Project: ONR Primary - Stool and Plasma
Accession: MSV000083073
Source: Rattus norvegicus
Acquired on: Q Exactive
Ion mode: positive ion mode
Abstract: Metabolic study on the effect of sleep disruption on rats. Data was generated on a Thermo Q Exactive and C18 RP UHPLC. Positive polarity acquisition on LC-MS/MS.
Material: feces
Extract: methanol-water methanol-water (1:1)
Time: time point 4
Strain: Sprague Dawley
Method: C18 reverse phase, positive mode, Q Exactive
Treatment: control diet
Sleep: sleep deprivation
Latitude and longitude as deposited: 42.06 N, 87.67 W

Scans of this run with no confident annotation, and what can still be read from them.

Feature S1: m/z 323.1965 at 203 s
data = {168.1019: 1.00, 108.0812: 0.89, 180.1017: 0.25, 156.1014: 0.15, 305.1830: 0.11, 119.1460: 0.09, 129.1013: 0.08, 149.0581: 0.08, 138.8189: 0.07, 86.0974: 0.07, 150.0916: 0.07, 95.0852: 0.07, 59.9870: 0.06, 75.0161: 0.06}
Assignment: Tentative composition C17H27N2O4+. (p = 0.64).
Annotated peaks: 86.0974 = C5H12N+; 95.0852 = C7H11+; 108.0812 = C7H10N+; 150.0916 = C9H12NO+ loss of C8H15NO3; 156.1014 = C8H14NO2+ loss of C9H13NO2; 168.1019 = C9H14NO2+ loss of C8H13NO2; 180.1017 = C10H14NO2+ loss of C7H13NO2

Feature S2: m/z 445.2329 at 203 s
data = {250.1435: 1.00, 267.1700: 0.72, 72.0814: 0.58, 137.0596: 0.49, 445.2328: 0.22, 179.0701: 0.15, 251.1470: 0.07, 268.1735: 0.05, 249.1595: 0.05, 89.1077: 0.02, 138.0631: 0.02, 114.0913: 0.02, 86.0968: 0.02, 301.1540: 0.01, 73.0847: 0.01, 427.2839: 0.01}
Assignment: [M+H]+ of C24H32N2O6; best candidate, uncertain: JBIR-94, COc1cc(CCC(=O)NCCCCNC(=O)CCc2ccc(O)c(OC)c2)ccc1O. Class: Phenols. (p = 0.70).
Annotated peaks: 72.0814 = C4H10N+; 137.0596 = C8H9O2+; 179.0701 = C10H11O3+; 249.1595 = C14H21N2O2+ loss of C10H12O4; 250.1435 = C14H20NO3+ loss of C10H13NO3; 267.1700 = C14H23N2O3+ loss of C10H10O3; 445.2328 = C24H33N2O6+ (precursor)
Structure candidates for C24H32N2O6 [M+H]+, most likely first: 0.70 JBIR-94, COc1cc(CCC(=O)NCCCCNC(=O)CCc2ccc(O)c(OC)c2)ccc1O; 0.30 not listed

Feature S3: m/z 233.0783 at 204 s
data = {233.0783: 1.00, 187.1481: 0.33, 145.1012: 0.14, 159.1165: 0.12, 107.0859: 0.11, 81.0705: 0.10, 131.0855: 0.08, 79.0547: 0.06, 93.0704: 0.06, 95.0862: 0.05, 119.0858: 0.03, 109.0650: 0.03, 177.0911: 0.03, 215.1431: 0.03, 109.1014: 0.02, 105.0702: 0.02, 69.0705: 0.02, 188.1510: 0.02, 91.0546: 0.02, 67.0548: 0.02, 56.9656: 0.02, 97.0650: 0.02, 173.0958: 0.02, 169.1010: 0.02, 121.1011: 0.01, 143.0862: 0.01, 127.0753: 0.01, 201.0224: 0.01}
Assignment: C11H14NaO4+; most likely C11H14O4 as [M+Na]+. No structure assigned. (p = 0.84).
Annotated peaks: 67.0548 = C5H7+ loss of C6H7NaO4; 69.0705 = C5H9+ loss of C6H5NaO4; 79.0547 = C6H7+ loss of C5H7NaO4; 81.0705 = C6H9+ loss of C5H5NaO4; 91.0546 = C7H7+ loss of C4H7NaO4; 93.0704 = C7H9+ loss of C4H5NaO4; 95.0862 = C7H11+ loss of C4H3NaO4; 97.0650 = C6H9O+ loss of C5H5NaO3; 105.0702 = C8H9+ loss of C3H5NaO4; 107.0859 = C8H11+ loss of C3H3NaO4; 109.0650 = C7H9O+ loss of C4H5NaO3; 109.1014 = C8H13+ loss of C3HNaO4; 119.0858 = C9H11+ loss of C2H3NaO4; 131.0855 = C10H11+ loss of CH3NaO4; 233.0783 = C11H14NaO4+ (precursor)
Structure candidates for C11H14O4 [M+Na]+, most likely first: 0.13 COc1ccc(CCC(=O)O)cc1OC; 0.87 not listed

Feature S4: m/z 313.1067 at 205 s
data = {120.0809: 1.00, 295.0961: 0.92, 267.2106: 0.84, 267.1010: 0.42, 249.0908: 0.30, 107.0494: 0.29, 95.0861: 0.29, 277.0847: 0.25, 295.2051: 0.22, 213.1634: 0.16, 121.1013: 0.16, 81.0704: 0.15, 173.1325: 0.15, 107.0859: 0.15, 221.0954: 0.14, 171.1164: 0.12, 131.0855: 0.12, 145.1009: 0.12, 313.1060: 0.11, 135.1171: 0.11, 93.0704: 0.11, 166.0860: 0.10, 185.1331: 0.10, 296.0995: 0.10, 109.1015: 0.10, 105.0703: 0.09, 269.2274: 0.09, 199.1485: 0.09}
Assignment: Neutral losses: H2O to 295.0961, CH2O2 to 267.1010, CH2O2 + H2O to 249.0908. By mass alone: 171.1164 C13H15+, 145.1009 C11H13+, 135.1171 C10H15+, 131.0855 C10H11+, 121.1013 C9H13+, 120.0809 C8H10N+, 109.1015 C8H13+, 107.0859 C8H11+, 107.0494 C7H7O+, 105.0703 C8H9+, 95.0861 C7H11+, 93.0704 C7H9+, 81.0704 C6H9+.

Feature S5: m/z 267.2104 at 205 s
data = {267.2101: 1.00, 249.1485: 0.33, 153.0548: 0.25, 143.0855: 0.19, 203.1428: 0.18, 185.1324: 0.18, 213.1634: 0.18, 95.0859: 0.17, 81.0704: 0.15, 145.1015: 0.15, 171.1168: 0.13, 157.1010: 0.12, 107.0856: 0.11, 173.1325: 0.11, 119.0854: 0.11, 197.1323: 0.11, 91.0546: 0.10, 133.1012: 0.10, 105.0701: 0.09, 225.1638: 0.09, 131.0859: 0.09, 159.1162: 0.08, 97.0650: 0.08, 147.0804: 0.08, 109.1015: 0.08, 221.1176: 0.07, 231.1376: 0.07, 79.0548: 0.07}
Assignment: Tentative composition C20H27+. This scan alone may not settle the call. (p = 0.78).
Annotated peaks: 79.0548 = C6H7+ loss of C14H20; 81.0704 = C6H9+ loss of C14H18; 91.0546 = C7H7+ loss of C13H20; 95.0859 = C7H11+ loss of C13H16; 105.0701 = C8H9+ loss of C12H18; 107.0856 = C8H11+ loss of C12H16; 109.1015 = C8H13+ loss of C12H14; 119.0854 = C9H11+ loss of C11H16; 131.0859 = C10H11+ loss of C10H16; 133.1012 = C10H13+ loss of C10H14; 143.0855 = C11H11+ loss of C9H16; 145.1015 = C11H13+ loss of C9H14; 157.1010 = C12H13+ loss of C8H14; 159.1162 = C12H15+ loss of C8H12; 171.1168 = C13H15+ loss of C7H12; 173.1325 = C13H17+ loss of C7H10; 185.1324 = C14H17+ loss of C6H10; 197.1323 = C15H17+ loss of C5H10; 213.1634 = C16H21+ loss of C4H6; 225.1638 = C17H21+ loss of C3H6; 267.2101 = C20H27+ (precursor)

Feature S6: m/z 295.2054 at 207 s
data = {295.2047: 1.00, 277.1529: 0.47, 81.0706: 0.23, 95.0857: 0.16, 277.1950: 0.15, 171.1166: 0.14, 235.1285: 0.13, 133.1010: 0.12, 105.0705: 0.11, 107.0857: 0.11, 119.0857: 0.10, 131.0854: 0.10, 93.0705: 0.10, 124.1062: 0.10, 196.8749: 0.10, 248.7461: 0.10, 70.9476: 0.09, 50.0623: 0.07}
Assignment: Tentative composition C21H27O+. (p = 0.69).
Annotated peaks: 81.0706 = C6H9+; 93.0705 = C7H9+; 95.0857 = C7H11+; 105.0705 = C8H9+ loss of C13H18O; 107.0857 = C8H11+ loss of C13H16O; 119.0857 = C9H11+ loss of C12H16O; 131.0854 = C10H11+ loss of C11H16O; 133.1010 = C10H13+ loss of C11H14O; 171.1166 = C13H15+ loss of C8H12O; 277.1950 = C21H25+ loss of H2O; 295.2047 = C21H27O+ (precursor)
Structure candidates, most likely first: 0.13 C=C1CC2C(CCC3(C)C(=C)CCC23)C2(C)C=CC(=O)C=C12 as [M+H]+; 0.12 C=C1CC2C(CCC3(C)C(C)=CCC23)C2(C)C=CC(=O)C=C12 as [M+H]+; 0.07 dydrogesterone, CC(=O)C1CCC2C3C=CC4=CC(=O)CCC4(C)C3CCC12C as [M+H-H2O]+; 0.68 not listed

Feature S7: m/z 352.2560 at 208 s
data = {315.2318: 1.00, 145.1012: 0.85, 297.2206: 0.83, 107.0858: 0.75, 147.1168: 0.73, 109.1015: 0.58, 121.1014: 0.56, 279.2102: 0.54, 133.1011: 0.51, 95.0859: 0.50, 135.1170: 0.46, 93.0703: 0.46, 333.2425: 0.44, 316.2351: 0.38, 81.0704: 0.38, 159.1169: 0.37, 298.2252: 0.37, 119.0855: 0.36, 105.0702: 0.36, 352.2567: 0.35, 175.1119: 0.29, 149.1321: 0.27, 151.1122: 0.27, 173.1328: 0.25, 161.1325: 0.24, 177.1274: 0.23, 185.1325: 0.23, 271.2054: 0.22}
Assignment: C21H35O4+; most likely C21H34O4 as [M+H]+. No structure assigned. The selected precursor is its M+1 isotope peak. (p = 0.83)

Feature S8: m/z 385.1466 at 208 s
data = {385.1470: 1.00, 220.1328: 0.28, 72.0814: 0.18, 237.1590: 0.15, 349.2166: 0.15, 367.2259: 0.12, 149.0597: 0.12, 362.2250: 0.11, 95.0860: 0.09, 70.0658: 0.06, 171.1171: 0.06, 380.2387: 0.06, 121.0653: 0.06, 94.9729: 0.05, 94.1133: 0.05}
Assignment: By mass alone: 171.1171 C13H15+, 121.0653 C8H9O+, 95.0860 C7H11+, 72.0814 C4H10N+.

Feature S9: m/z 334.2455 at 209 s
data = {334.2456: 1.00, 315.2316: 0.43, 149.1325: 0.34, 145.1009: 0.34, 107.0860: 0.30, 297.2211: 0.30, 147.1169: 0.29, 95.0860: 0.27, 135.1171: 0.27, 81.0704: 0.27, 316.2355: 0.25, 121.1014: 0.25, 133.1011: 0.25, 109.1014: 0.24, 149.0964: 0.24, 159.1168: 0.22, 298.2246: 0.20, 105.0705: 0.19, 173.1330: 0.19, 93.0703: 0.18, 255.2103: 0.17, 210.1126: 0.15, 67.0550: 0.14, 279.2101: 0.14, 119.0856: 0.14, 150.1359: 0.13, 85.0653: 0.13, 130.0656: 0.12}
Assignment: Composition C21H33O3+; not identified further. The selected precursor is its M+1 isotope peak. (p = 0.98)

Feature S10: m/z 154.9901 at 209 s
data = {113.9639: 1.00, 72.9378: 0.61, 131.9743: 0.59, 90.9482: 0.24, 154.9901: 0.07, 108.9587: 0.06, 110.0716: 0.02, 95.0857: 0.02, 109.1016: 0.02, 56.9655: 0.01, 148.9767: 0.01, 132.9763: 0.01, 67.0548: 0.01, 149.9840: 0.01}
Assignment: Reads as inorganic or metal-containing ion. (p = 0.80)

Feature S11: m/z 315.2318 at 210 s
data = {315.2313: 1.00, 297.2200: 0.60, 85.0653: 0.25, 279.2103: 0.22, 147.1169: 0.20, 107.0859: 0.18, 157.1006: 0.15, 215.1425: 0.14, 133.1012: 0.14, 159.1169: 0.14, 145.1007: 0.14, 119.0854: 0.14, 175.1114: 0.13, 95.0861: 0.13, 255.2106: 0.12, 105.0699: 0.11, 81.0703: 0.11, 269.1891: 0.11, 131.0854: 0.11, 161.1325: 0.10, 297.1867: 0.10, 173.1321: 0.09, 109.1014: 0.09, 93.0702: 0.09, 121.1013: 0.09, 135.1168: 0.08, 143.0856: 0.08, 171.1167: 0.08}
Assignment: Composition C21H31O2+; not identified further. Class: Steroids and steroid derivatives. (p = 1.00).
Annotated peaks: 81.0703 = C6H9+; 85.0653 = C5H9O+; 93.0702 = C7H9+; 95.0861 = C7H11+; 105.0699 = C8H9+; 107.0859 = C8H11+; 109.1014 = C8H13+; 119.0854 = C9H11+ loss of C12H20O2; 121.1013 = C9H13+ loss of C12H18O2; 131.0854 = C10H11+ loss of C11H20O2; 133.1012 = C10H13+ loss of C11H18O2; 135.1168 = C10H15+ loss of C11H16O2; 143.0856 = C11H11+ loss of C10H20O2; 145.1007 = C11H13+ loss of C10H18O2; 147.1169 = C11H15+ loss of C10H16O2; 157.1006 = C12H13+ loss of C9H18O2; 159.1169 = C12H15+ loss of C9H16O2; 161.1325 = C12H17+ loss of C9H14O2; 171.1167 = C13H15+ loss of C8H16O2; 173.1321 = C13H17+ loss of C8H14O2; 175.1114 = C12H15O+ loss of C9H16O; 215.1425 = C15H19O+ loss of C6H12O; 255.2106 = C19H27+ loss of C2H4O2; 279.2103 = C21H27+ loss of 2 H2O; 315.2313 = C21H31O2+ (precursor)
Structure candidates, most likely first: 0.04 CC(=O)C1CCC2(O)C3CCC4=CC(O)CCC4(C)C3CCC12C as [M+H-H2O]+; 0.04 16-Dehydropregnenolone, CC(=O)C1=CCC2C3CC=C4CC(O)CCC4(C)C3CCC12C as [M+H]+; 0.03 7alpha-hydroxypregnenolone, CC(=O)C1CCC2C3C(O)C=C4CC(O)CCC4(C)C3CCC12C as [M+H-H2O]+; 0.03 CC(=O)C1CCC2C3CC(O)C4CC(O)CCC4(C)C3=CCC12C as [M+H-H2O]+; 0.86 not listed

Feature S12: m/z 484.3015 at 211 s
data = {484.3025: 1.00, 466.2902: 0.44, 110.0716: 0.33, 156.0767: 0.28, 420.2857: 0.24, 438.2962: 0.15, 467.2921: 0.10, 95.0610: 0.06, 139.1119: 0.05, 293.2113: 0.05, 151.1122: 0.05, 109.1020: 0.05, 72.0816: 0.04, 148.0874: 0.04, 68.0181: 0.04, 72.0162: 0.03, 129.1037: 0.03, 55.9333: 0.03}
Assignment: C24H42N3O7+; most likely C24H41N3O7 as [M+H]+. No structure assigned. Class: Carboxylic acids and derivatives. This scan alone may not settle the call. (p = 0.75).
Annotated peaks: 72.0816 = C4H10N+; 95.0610 = C5H7N2+; 109.1020 = C8H13+; 110.0716 = C5H8N3+; 139.1119 = C9H15O+; 148.0874 = C8H10N3+; 151.1122 = C10H15O+; 156.0767 = C6H10N3O2+; 293.2113 = C18H29O3+ loss of C6H13N3O4; 420.2857 = C23H38N3O4+ loss of CH2O2 + H2O; 438.2962 = C23H40N3O5+ loss of CH2O2; 466.2902 = C24H40N3O6+ loss of H2O; 484.3025 = C24H42N3O7+ (precursor)

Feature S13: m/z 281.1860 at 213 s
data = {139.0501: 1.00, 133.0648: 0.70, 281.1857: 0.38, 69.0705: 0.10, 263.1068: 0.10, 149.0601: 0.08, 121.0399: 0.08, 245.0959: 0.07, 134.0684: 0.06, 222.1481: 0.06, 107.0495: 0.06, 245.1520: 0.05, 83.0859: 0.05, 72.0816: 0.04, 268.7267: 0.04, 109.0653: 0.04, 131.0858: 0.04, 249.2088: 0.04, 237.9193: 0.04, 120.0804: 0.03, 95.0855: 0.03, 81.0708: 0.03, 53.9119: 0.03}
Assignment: Tentative composition C15H25N2O3+. (p = 0.59).
Annotated peaks: 69.0705 = C5H9+; 72.0816 = C4H10N+; 83.0859 = C6H11+ loss of C9H14N2O3; 107.0495 = C7H7O+ loss of C8H18N2O2; 121.0399 = C6H5N2O+ loss of C9H20O2; 133.0648 = C9H9O+ loss of C6H16N2O2; 139.0501 = C6H7N2O2+ loss of C9H18O; 149.0601 = C9H9O2+ loss of C6H16N2O; 222.1481 = C13H20NO2+ loss of C2H5NO; 281.1857 = C15H25N2O3+ (precursor)

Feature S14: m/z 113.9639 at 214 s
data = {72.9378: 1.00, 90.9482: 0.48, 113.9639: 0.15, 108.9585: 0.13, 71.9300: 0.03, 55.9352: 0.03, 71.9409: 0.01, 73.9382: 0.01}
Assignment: Probably not a sample metabolite as such: iron adduct ion, FeC2H4NO+. (p = 0.97)

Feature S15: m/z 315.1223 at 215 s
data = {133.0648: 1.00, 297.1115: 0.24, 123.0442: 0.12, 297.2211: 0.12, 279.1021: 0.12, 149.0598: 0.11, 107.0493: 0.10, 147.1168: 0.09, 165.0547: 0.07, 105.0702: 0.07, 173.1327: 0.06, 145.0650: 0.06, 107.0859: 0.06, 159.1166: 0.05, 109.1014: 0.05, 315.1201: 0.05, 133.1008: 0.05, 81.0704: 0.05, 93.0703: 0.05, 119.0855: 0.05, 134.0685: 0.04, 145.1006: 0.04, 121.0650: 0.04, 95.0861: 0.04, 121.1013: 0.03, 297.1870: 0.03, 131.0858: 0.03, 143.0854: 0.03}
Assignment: Tentatively 6-Hydroxyenterolactone, O=C1OCC(Cc2cccc(O)c2)C1Cc1cc(O)ccc1O or a related isomer (C18H18O5, [M+H]+). (p = 0.52).
Annotated peaks: 81.0704 = C6H9+; 93.0703 = C7H9+; 105.0702 = C8H9+; 107.0493 = C7H7O+; 107.0859 = C8H11+; 109.1014 = C8H13+; 119.0855 = C9H11+ loss of C9H8O5; 123.0442 = C7H7O2+ loss of C11H12O3; 133.0648 = C9H9O+ loss of C9H10O4; 133.1008 = C10H13+ loss of C8H6O5; 145.0650 = C10H9O+ loss of C8H10O4; 147.1168 = C11H15+ loss of C7H4O5; 149.0598 = C9H9O2+ loss of C9H10O3; 159.1166 = C12H15+ loss of C6H4O5; 165.0547 = C9H9O3+ loss of C9H10O2; 279.1021 = C18H15O3+ loss of 2 H2O; 297.1115 = C18H17O4+ loss of H2O; 315.1201 = C18H19O5+ (precursor)
Structure candidates for C18H18O5 [M+H]+, most likely first: 0.26 5-Hydroxyenterolactone, O=C1OCC(Cc2cccc(O)c2)C1Cc1cc(O)cc(O)c1; 0.10 4'-Hydroxyenterolactone, O=C1OCC(Cc2ccc(O)c(O)c2)C1Cc1cccc(O)c1; 0.08 4-Hydroxyenterolactone, O=C1OCC(Cc2cccc(O)c2)C1Cc1ccc(O)c(O)c1; 0.04 6'-Hydroxyenterolactone, O=C1OCC(Cc2cc(O)ccc2O)C1Cc1cccc(O)c1; 0.04 6-Hydroxyenterolactone, O=C1OCC(Cc2cccc(O)c2)C1Cc1cc(O)ccc1O; 0.48 not listed

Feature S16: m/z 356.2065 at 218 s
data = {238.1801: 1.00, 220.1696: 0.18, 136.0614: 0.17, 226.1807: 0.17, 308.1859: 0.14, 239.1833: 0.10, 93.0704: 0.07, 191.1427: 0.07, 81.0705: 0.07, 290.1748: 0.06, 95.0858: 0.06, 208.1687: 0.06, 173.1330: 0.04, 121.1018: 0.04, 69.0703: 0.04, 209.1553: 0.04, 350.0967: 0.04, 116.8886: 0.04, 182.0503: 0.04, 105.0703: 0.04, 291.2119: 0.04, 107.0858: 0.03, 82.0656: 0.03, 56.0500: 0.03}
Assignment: C18H30NO6+; most likely C18H29NO6 as [M+H]+. No structure assigned. (p = 0.71).
Annotated peaks: 69.0703 = C5H9+; 81.0705 = C6H9+; 93.0704 = C7H9+; 95.0858 = C7H11+; 121.1018 = C9H13+; 136.0614 = C4H10NO4+; 173.1330 = C13H17+ loss of C5H13NO6; 191.1427 = C13H19O+ loss of C5H11NO5; 220.1696 = C14H22NO+ loss of C4H8O5; 226.1807 = C13H24NO2+ loss of C5H6O4; 238.1801 = C14H24NO2+ loss of C4H6O4; 290.1748 = C17H24NO3+ loss of CH6O3; 308.1859 = C17H26NO4+ loss of CH4O2

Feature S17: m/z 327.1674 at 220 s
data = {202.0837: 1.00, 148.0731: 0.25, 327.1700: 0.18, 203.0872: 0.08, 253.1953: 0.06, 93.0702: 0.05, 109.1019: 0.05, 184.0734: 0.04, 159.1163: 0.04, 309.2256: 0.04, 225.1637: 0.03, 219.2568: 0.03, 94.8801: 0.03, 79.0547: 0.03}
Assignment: Tentative composition C17H24N2NaO3+. (p = 0.69).
Annotated peaks: 93.0702 = C7H9+; 109.1019 = C8H13+; 148.0731 = C7H11NNaO+ loss of C10H13NO2; 184.0734 = C10H11NNaO+ loss of C7H13NO2; 202.0837 = C10H13NNaO2+ loss of C7H11NO; 327.1700 = C17H24N2NaO3+ (precursor)

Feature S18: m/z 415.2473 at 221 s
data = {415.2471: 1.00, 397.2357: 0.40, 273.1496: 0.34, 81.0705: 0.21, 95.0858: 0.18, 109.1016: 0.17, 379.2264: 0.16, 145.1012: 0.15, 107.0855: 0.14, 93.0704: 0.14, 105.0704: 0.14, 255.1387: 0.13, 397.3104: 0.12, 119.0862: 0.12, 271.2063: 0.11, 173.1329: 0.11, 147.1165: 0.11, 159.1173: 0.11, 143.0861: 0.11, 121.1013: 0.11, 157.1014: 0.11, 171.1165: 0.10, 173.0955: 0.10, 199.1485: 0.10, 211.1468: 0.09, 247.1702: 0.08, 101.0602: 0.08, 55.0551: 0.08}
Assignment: Composition C25H35O5+; not identified further. (p = 0.98).
Annotated peaks: 55.0551 = C4H7+; 81.0705 = C6H9+; 93.0704 = C7H9+; 95.0858 = C7H11+; 101.0602 = C5H9O2+; 105.0704 = C8H9+; 107.0855 = C8H11+; 109.1016 = C8H13+; 119.0862 = C9H11+; 121.1013 = C9H13+; 143.0861 = C11H11+; 145.1012 = C11H13+; 147.1165 = C11H15+; 157.1014 = C12H13+; 159.1173 = C12H15+; 171.1165 = C13H15+; 173.0955 = C12H13O+; 173.1329 = C13H17+; 199.1485 = C15H19+; 247.1702 = C16H23O2+ loss of C9H12O3; 255.1387 = C17H19O2+ loss of C8H16O3; 271.2063 = C19H27O+ loss of C6H8O4; 273.1496 = C17H21O3+ loss of C8H14O2; 379.2264 = C25H31O3+ loss of 2 H2O; 415.2471 = C25H35O5+ (precursor)

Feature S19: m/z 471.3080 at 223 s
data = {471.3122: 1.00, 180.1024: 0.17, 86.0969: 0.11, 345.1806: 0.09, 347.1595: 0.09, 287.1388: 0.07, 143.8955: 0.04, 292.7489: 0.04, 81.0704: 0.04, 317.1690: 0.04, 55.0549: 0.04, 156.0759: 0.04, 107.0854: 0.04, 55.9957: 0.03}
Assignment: By mass alone: 107.0854 C8H11+, 86.0969 C5H12N+, 81.0704 C6H9+.
